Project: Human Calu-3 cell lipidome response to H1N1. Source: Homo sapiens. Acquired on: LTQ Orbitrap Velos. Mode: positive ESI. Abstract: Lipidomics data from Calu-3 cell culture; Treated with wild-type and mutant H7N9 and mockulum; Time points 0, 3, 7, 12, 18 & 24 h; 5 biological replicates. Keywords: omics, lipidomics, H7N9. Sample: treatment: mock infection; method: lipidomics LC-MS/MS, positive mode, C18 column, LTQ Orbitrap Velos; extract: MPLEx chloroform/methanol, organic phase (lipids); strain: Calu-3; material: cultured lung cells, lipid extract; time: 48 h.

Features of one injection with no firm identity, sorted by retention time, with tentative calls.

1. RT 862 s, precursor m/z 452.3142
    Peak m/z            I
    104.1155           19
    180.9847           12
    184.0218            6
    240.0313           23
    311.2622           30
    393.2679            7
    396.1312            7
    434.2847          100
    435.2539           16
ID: The ion is C22H47NO6P+. This scan alone may not settle the call.

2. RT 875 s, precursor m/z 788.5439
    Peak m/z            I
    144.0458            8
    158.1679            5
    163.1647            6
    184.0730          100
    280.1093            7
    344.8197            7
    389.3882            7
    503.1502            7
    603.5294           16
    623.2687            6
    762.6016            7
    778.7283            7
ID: Tentative composition C42H79NO10P+.
Peaks:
  184.0730 = C5H15NO4P+
  280.1093 = C14H19NO3P+

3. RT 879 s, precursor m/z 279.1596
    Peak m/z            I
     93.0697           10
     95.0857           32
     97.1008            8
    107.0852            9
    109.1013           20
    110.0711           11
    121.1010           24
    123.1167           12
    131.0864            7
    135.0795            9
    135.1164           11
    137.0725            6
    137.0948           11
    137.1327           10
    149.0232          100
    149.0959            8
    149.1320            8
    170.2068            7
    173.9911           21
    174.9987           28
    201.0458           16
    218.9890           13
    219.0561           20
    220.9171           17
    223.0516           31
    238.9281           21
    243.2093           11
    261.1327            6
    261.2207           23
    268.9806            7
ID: C16H23O4+; most likely C16H22O4 as [M+H]+. No structure assigned.

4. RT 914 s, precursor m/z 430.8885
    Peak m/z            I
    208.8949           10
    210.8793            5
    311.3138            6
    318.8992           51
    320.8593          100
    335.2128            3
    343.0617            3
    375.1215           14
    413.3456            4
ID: Reads as inorganic or metal-containing ion. This scan alone may not settle the call.

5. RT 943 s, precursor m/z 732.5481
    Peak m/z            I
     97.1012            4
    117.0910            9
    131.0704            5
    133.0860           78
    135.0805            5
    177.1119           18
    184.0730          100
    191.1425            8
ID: Small ions: 133.0860 C6H13O3+, 117.0910 C6H13O2+. Often a marker: 133.0860 (polyethylene glycol unit); isomers are possible. Formula: undetermined. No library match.

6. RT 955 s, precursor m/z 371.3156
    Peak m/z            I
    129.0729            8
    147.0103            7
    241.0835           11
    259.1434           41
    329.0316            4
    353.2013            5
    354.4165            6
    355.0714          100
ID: The ion is C22H43O4+. This scan alone may not settle the call. Much of the strong signal is not assigned to this ion.

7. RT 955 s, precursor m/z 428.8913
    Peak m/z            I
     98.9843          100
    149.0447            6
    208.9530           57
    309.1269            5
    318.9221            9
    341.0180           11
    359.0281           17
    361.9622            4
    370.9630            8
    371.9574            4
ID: The ion is C9H16Cl6O4P+.

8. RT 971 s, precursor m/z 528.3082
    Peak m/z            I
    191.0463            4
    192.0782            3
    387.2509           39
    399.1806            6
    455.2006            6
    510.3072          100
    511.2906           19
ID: The ion is C27H47NO7P+. This scan alone may not settle the call. Much of the strong signal is not assigned to this ion.
